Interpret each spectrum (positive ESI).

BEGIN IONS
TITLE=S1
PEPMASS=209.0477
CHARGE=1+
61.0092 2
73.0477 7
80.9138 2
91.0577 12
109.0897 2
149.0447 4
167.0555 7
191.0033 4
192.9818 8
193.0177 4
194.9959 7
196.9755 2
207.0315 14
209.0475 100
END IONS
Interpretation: Reads as siloxane background ion. RT = 0.0 min

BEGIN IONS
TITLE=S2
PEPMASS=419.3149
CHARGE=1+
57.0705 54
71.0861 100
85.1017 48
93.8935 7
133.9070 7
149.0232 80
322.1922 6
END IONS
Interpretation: Ion C26H43O4+, likely [M+H]+ of C26H42O4; structure open. Class: Benzene and substituted derivatives. RT = 0.1 min.
Possible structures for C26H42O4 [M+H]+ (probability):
0.30 Diisononyl phthalate, CC(C)CCCCCCOC(=O)c1ccccc1C(=O)OCCCCCCC(C)C
0.05 Bis(3,5,5-trimethylhexyl) phthalate, CC(CCOC(=O)c1ccccc1C(=O)OCCC(C)CC(C)(C)C)CC(C)(C)C
0.03 bis(2,4-dimethylheptyl) benzene-1,2-dicarboxylate, CCCC(C)CC(C)COC(=O)c1ccccc1C(=O)OCC(C)CC(C)CCC
0.62 none of these
Annotated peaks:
m/z 57.0705 C4H9+
m/z 71.0861 C5H11+
m/z 85.1017 C6H13+
m/z 149.0232 C8H5O3+

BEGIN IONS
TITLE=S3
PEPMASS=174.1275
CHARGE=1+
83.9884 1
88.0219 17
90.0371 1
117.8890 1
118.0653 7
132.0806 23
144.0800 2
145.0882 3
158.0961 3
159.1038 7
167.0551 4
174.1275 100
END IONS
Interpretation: Likely 2,2,4-Trimethyl-1,2-dihydroquinoline, CC1=CC(C)(C)Nc2ccccc21 (C12H15N, [M+H]+). RT = 0.1 min.
Possible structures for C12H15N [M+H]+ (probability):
0.83 2,2,4-Trimethyl-1,2-dihydroquinoline, CC1=CC(C)(C)Nc2ccccc21
0.17 none of these
Annotated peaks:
m/z 118.0653 C8H8N+
m/z 132.0806 C9H10N+
m/z 144.0800 C10H10N+
m/z 145.0882 C10H11N+•
m/z 158.0961 C11H12N+
m/z 159.1038 C11H13N+•
m/z 174.1275 precursor

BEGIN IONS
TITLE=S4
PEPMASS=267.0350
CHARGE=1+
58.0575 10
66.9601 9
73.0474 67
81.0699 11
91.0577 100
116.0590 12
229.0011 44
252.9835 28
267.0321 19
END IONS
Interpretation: Reads as metal adduct ion. This scan alone may not settle the call. RT = 0.1 min

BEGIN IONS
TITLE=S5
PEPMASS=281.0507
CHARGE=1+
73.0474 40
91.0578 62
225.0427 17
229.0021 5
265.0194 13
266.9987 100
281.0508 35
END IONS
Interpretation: Reads as siloxane background ion. RT = 0.1 min

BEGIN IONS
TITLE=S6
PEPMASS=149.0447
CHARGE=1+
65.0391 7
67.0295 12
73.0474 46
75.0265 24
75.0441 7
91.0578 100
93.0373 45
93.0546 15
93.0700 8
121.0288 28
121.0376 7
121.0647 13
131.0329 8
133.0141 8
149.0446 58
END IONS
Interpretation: Fragments with one fitting formula: 93.0546 C3H9O3+, 75.0441 C3H7O2+, 67.0295 C3H3N2+. RT = 0.1 min

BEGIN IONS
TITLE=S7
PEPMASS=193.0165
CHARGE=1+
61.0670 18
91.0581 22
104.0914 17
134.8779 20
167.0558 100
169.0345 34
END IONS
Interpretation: Reads as siloxane background ion. RT = 0.2 min

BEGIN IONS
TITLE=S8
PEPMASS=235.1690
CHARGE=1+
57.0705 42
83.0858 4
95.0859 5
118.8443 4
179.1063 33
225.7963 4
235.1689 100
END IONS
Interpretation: Tentatively 3,5-Ditert-butyl-4-hydroxybenzaldehyde, CC(C)(C)c1cc(C=O)cc(C(C)(C)C)c1O or a related isomer (C15H22O2, [M+H]+). RT = 0.2 min.
Possible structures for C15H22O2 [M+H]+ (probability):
0.43 3,5-Ditert-butyl-4-hydroxybenzaldehyde, CC(C)(C)c1cc(C=O)cc(C(C)(C)C)c1O
0.06 3,5-Di-tert-butylsalicylaldehyde, CC(C)(C)c1cc(C=O)c(O)c(C(C)(C)C)c1
0.51 none of these
Annotated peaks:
m/z 57.0705 C4H9+
m/z 83.0858 C6H11+
m/z 95.0859 C7H11+
m/z 179.1063 C11H15O2+
m/z 235.1689 precursor

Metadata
Organism: Streptomyces sp.
MS platform: Q Exactive HF
Dataset: Tuebingen Natural Product discover Class
Repository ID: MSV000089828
